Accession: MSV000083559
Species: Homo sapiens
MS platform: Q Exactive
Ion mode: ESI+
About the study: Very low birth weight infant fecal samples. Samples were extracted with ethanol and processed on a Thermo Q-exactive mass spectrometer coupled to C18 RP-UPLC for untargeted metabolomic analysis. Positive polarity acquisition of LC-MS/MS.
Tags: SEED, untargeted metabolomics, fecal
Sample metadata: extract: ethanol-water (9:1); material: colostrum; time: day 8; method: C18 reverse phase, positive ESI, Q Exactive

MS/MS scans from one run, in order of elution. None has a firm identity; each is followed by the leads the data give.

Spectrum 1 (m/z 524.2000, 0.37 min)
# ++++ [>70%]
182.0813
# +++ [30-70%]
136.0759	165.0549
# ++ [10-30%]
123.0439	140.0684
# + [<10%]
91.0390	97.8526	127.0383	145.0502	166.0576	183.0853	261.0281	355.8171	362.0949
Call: Tentative formulas, best first: C25H31N3NaO8+, score 0.18. By mass alone: 136.0759 C8H10NO+.

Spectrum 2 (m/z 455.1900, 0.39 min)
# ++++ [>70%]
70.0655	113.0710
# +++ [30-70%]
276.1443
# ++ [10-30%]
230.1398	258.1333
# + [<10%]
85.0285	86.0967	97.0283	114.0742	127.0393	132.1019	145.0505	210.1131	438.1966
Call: Tentative formulas, best first: C16H32N4O9P+, score 0.11. By mass alone: 113.0710 C5H9N2O+, 85.0285 C4H5O2+, 70.0655 C4H8N+.

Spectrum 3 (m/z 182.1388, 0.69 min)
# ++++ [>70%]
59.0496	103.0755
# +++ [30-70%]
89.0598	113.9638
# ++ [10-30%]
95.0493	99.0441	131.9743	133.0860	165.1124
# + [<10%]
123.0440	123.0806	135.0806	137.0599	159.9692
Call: [M+NH4]+ of C7H16O4; best candidate, uncertain: Triethylene glycol monomethyl ether, COCCOCCOCCO.
Candidates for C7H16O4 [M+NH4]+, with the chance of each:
- Triethylene glycol monomethyl ether, COCCOCCOCCO: 65%
- something else: 35%
Peak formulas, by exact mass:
- 59.0496 C3H7O+
- 89.0598 C4H9O2+ (loss of C3H11NO2)
- 95.0493 C6H7O+ (loss of CH13NO3)
- 99.0441 C5H7O2+ (loss of C2H13NO2)
- 103.0755 C5H11O2+ (loss of C2H9NO2)
- 133.0860 C6H13O3+ (loss of CH7NO)
- 165.1124 C7H17O4+ (loss of NH3)

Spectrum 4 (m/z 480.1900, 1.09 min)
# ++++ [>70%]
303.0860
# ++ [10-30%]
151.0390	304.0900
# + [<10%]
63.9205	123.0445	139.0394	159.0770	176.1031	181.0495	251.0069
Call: By mass alone: 159.0770 C6H11N2O3+, 139.0394 C7H7O3+.

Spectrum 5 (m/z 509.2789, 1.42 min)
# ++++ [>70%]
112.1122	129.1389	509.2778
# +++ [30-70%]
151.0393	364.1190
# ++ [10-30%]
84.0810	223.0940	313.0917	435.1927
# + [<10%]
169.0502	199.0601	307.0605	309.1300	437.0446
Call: Likely formula C28H36N4O5 ([M+H]+, ion C28H37N4O5+). A better scan would help confirm this.
Peak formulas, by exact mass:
- 84.0810 C5H10N+
- 112.1122 C7H14N+
- 129.1389 C7H17N2+
- 151.0393 C8H7O3+
- 199.0601 C9H11O5+
- 307.0605 C18H11O5+
- 364.1190 C21H18NO5+
- 435.1927 C25H27N2O5+ (loss of C3H10N2)
- 509.2778 C28H37N4O5+ precursor

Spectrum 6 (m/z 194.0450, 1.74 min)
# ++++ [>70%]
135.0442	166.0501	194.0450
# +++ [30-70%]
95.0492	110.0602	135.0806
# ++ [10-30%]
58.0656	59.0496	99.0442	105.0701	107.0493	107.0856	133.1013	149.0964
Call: Best ion formula, uncertain: C9H8NO4+.

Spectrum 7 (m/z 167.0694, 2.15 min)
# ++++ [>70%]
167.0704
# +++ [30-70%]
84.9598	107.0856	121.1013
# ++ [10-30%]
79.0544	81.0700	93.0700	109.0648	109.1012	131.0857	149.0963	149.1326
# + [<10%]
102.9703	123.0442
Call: Likely formula C9H10O3 ([M+H]+, ion C9H11O3+).

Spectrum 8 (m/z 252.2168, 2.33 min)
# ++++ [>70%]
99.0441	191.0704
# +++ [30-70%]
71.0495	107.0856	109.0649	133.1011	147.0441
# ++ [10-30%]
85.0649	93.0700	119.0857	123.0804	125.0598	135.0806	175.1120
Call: Best ion formula, uncertain: C12H30NO4+. The call may need more than this one scan.
Peak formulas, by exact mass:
- 71.0495 C4H7O+
- 85.0649 C5H9O+
- 93.0700 C7H9+
- 99.0441 C5H7O2+
- 107.0856 C8H11+
- 109.0649 C7H9O+
- 119.0857 C9H11+
- 123.0804 C8H11O+
- 133.1011 C10H13+

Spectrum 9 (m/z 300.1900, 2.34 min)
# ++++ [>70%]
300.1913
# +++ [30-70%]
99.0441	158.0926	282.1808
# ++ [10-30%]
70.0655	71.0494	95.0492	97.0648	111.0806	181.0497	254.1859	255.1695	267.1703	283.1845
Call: Best ion formula, uncertain: C14H26N3O4+.
Peak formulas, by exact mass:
- 70.0655 C4H8N+
- 71.0494 C4H7O+
- 95.0492 C6H7O+
- 97.0648 C6H9O+
- 99.0441 C5H7O2+
- 111.0806 C7H11O+
- 158.0926 C6H12N3O2+
- 254.1859 C13H24N3O2+ (loss of CH2O2)
- 255.1695 C13H23N2O3+ (loss of CH3NO)
- 282.1808 C14H24N3O3+ (loss of H2O)
- 300.1913 C14H26N3O4+ precursor

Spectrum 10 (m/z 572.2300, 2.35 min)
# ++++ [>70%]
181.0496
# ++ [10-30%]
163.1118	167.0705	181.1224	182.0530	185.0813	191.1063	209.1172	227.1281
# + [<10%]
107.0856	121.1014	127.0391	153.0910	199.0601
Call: By mass alone: 163.1118 C11H15O+, 127.0391 C6H7O3+, 121.1014 C9H13+, 107.0856 C8H11+.

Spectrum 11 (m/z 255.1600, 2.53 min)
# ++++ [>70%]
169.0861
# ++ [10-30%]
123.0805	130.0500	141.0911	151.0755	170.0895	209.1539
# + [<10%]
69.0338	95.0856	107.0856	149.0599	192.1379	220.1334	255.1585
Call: Likely formula C14H22O4 ([M+H]+, ion C14H23O4+).
Peak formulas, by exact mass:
- 69.0338 C4H5O+
- 95.0856 C7H11+
- 107.0856 C8H11+
- 123.0805 C8H11O+
- 141.0911 C8H13O2+
- 151.0755 C9H11O2+
- 169.0861 C9H13O3+ (loss of C5H10O)
- 209.1539 C13H21O2+ (loss of CH2O2)
- 255.1585 C14H23O4+ precursor

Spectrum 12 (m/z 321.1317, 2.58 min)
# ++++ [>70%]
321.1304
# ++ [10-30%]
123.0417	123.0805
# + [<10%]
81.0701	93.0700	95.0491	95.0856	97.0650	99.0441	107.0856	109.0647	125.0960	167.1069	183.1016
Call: Likely formula C15H22O6 ([M+Na]+, ion C15H22NaO6+).
Peak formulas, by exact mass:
- 81.0701 C6H9+
- 93.0700 C7H9+
- 95.0491 C6H7O+
- 95.0856 C7H11+
- 97.0650 C6H9O+
- 99.0441 C5H7O2+
- 107.0856 C8H11+
- 109.0647 C7H9O+
- 123.0417 C5H8NaO2+
- 123.0805 C8H11O+
- 125.0960 C8H13O+
- 167.1069 C10H15O2+
- 183.1016 C10H15O3+
- 321.1304 C15H22NaO6+ precursor

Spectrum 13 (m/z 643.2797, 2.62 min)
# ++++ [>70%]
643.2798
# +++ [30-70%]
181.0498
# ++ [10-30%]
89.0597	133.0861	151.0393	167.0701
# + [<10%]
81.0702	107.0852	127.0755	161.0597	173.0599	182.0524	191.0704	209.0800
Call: By mass alone: 133.0861 C6H13O3+, 127.0755 C7H11O2+, 107.0852 C8H11+, 89.0597 C4H9O2+, 81.0702 C6H9+.

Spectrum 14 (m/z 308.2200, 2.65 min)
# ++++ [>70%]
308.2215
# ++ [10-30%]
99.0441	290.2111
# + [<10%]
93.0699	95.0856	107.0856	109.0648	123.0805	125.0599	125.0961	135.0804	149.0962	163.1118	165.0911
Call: Best ion formula, uncertain: C16H31NNaO3+. This ion alone may not settle the call.
Peak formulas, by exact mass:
- 93.0699 C7H9+
- 95.0856 C7H11+
- 99.0441 C5H7O2+
- 107.0856 C8H11+
- 109.0648 C7H9O+
- 123.0805 C8H11O+
- 125.0599 C7H9O2+
- 125.0961 C8H13O+
- 135.0804 C9H11O+
- 149.0962 C10H13O+
- 163.1118 C11H15O+
- 165.0911 C10H13O2+
- 308.2215 C16H31NNaO3+ precursor

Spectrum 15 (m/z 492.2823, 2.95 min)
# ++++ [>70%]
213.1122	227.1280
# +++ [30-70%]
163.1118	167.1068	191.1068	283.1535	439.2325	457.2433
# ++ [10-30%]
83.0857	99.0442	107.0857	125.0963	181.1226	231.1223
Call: Best ion formula, uncertain: C23H42NO10+.
Peak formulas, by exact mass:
- 83.0857 C6H11+
- 99.0442 C5H7O2+
- 107.0857 C8H11+
- 125.0963 C8H13O+
- 163.1118 C11H15O+
- 167.1068 C10H15O2+
- 181.1226 C11H17O2+
- 191.1068 C12H15O2+
- 213.1122 C11H17O4+
- 227.1280 C12H19O4+
- 231.1223 C11H19O5+
- 283.1535 C15H23O5+
- 439.2325 C23H35O8+ (loss of 2 H2O + NH3)
- 457.2433 C23H37O9+ (loss of H2O + NH3)
